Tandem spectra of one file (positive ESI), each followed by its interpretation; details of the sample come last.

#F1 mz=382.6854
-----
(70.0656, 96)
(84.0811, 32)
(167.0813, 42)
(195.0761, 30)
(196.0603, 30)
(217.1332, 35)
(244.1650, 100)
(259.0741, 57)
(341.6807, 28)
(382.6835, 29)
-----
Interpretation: By mass alone: 167.0813 C8H11N2O2+, 84.0811 C5H10N+. No confident formula. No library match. Energy setting: 25.

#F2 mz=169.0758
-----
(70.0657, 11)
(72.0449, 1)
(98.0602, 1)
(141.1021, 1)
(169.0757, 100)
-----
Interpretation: Composition C11H9N2+; not identified further. Energy setting: 25.

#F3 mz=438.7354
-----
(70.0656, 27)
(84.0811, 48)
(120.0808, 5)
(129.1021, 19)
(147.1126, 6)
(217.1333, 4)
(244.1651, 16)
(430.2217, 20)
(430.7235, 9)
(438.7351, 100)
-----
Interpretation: By mass alone: 147.1126 C6H15N2O2+, 129.1021 C6H13N2O+, 120.0808 C8H10N+, 84.0811 C5H10N+. No confident formula. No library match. Energy setting: 25.

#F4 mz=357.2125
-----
(70.0656, 57) (C4H8N+)
(84.0448, 44) (C4H6NO+)
(84.0812, 24) (C5H10N+)
(86.0968, 100) (C5H12N+)
(102.0551, 28) (C4H8NO2+)
(129.1021, 78) (C6H13N2O+)
(130.0497, 23) (C5H8NO3+)
(148.0602, 79) (C5H10NO4+)
(226.1182, 52) (C10H16N3O3+)
(228.1703, 18) (C11H22N3O2+)
-----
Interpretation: C16H29N4O5+; most likely C16H28N4O5 as [M+H]+. No structure assigned. (p = 0.85). Energy setting: 25.

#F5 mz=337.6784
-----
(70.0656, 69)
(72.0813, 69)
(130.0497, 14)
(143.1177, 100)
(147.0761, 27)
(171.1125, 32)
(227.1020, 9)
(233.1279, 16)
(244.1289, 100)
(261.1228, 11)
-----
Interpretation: By mass alone: 130.0497 C5H8NO3+. No confident formula. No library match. Energy setting: 25.

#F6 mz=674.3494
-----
(56.0276, 3)
(70.0656, 50) (C4H8N+)
(143.1176, 4)
(147.0761, 26) (C5H11N2O3+)
(227.1019, 7) (C10H15N2O4+)
(233.1280, 16) (C13H17N2O2+)
(244.1286, 100) (C10H18N3O4+)
(261.1227, 6) (C14H17N2O3+)
(504.2441, 69) (C24H34N5O7+)
(674.3489, 36) (precursor)
-----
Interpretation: [M+H]+ of C32H47N7O9; a weak lead is CC(N)C(=O)NC(C(=O)N1CCCC1C(=O)NC(Cc1ccc(O)cc1)C(=O)N1CCCC1C(=O)NC(CCC(N)=O)C(=O)O)C(C)C or something close to it. Likely class: Carboxylic acids and derivatives. (p = 0.55). Energy setting: 25.
Chance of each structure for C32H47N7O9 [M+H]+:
  CC(N)C(=O)NC(C(=O)N1CCCC1C(=O)NC(Cc1ccc(O)cc1)C(=O)N1CCCC1C(=O)NC(CCC(N)=O)C(=O)O)C(C)C (55%)
  something else (45%)

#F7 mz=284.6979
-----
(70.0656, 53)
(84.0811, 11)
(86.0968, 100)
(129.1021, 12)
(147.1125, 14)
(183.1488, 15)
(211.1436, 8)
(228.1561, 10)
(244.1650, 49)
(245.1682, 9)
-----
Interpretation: By mass alone: 84.0811 C5H10N+. No confident formula. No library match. Energy setting: 25.

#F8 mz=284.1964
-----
(70.0656, 44) (C4H8N+)
(84.0812, 10) (C5H10N+)
(86.0968, 100) (C5H12N+)
(129.1021, 10) (C6H13N2O+)
(147.1126, 12) (C6H15N2O2+)
(183.1489, 16) (C10H19N2O+)
(211.1438, 8) (C11H19N2O2+ (C3H7NO lost))
(226.1546, 8) (C11H20N3O2+ (C3H6O lost))
(228.1558, 5)
(244.1651, 56) (C11H22N3O3+ (C3H4 lost))
-----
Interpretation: C14H26N3O3+; most likely C14H25N3O3 as [M+H]+. No structure assigned. (p = 0.85). Energy setting: 25.
